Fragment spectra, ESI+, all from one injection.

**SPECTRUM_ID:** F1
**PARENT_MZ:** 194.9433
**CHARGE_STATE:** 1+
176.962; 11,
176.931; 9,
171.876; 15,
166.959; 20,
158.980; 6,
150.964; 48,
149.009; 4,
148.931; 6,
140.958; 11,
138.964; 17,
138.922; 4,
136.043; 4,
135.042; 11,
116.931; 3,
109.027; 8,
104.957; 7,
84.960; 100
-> Likely inorganic or metal-containing ion. (p = 0.80). Retention time: 1432 s.

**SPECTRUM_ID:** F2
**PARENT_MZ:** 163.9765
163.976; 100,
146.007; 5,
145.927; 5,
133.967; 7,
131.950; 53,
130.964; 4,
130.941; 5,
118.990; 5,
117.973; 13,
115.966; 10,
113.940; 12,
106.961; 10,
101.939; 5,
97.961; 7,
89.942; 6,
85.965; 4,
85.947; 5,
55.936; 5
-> Likely inorganic or metal-containing ion. (p = 0.80). Retention time: 1433 s.

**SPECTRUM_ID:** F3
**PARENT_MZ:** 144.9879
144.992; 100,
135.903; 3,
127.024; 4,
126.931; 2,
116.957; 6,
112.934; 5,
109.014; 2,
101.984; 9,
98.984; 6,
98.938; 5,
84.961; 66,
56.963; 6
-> Likely inorganic or metal-containing ion. (p = 0.80). Retention time: 1434 s.

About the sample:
Species: Mus musculus
Mass spectrometer: 6545 Q-TOF LC/MS
Run details: latitude and longitude as deposited: 40.00 N, 83.02 W; health: ARDS; material: bronchoalveolar lavage fluid; extract: chloroform-methanol-water (1:3:1); treatment: ARDS, engineered EVs (IL4)
Data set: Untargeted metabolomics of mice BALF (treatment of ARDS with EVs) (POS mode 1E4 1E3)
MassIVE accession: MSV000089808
